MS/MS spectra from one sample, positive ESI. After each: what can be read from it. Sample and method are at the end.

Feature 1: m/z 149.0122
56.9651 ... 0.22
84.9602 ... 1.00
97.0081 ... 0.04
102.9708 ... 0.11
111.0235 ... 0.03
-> Likely calcium adduct ion: CaC3H9O4+. The spectrum may be mixed. Eluted at 5.9 min. CE 35.

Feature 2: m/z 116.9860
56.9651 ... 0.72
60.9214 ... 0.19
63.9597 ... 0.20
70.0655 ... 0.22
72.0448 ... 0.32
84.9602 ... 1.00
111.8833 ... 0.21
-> Likely inorganic or metal-containing ion. Eluted at 5.9 min. CE 35.

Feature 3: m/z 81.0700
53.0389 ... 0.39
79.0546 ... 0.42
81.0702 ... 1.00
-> Composition C6H9+; not identified further. May be an in-source fragment. Eluted at 5.9 min. CE 35.

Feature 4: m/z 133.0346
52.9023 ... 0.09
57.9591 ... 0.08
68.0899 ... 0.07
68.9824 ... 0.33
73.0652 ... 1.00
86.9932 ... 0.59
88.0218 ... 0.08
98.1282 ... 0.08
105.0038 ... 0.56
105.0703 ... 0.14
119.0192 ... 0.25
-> Likely magnesium adduct ion: MgC3H9O4+. The spectrum may be mixed. Eluted at 5.9 min. CE 35.

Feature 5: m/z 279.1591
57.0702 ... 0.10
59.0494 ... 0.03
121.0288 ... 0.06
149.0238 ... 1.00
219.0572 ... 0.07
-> Likely Dibutyl phthalate, CCCCOC(=O)c1ccccc1C(=O)OCCCC or a close isomer (C16H22O4, [M+H]+). Likely class: Benzene and substituted derivatives. Eluted at 5.9 min. CE 35.
Assigned peaks: 57.0702 C4H9+ | 121.0288 C7H5O2+ | 149.0238 C8H5O3+
Candidates for C16H22O4 [M+H]+, with the chance of each: 82% Dibutyl phthalate, CCCCOC(=O)c1ccccc1C(=O)OCCCC | 6% Diisobutyl phthalate, CC(C)COC(=O)c1ccccc1C(=O)OCC(C)C | 12% not listed

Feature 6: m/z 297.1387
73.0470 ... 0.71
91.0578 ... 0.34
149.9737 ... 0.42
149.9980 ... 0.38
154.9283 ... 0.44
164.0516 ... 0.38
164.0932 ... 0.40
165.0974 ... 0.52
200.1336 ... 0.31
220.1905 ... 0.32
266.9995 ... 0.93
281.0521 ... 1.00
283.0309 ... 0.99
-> Likely siloxane background ion. The spectrum may be mixed. Eluted at 5.9 min. CE 35.

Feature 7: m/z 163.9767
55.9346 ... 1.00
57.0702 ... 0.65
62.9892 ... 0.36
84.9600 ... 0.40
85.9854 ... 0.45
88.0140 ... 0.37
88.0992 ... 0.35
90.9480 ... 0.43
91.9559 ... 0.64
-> Likely inorganic or metal-containing ion. Eluted at 5.9 min. CE 35.

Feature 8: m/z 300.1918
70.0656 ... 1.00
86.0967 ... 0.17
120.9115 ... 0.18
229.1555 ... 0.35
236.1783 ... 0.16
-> C14H26N3O4+; most likely C14H25N3O4 as [M+H]+. No structure assigned. A better scan would help confirm this. Eluted at 5.9 min. CE 35.
Assigned peaks: 70.0656 C4H8N+ | 86.0967 C5H12N+ | 229.1555 C11H21N2O3+ loss of C3H5NO
Candidates for C14H25N3O4 [M+H]+, with the chance of each: 43% Ala-Pro-Ile, CCC(C)C(NC(=O)C1CCCN1C(=O)C(C)N)C(=O)O | 10% Ala-Pro-Leu, CC(C)CC(NC(=O)C1CCCN1C(=O)C(C)N)C(=O)O | 47% not listed

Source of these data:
Organism: Vibrio cholerae
MS platform: Thermo Fusion Orbitrap
Method: rp pos
Material: bacterial cells
Strain: N16961 background
Run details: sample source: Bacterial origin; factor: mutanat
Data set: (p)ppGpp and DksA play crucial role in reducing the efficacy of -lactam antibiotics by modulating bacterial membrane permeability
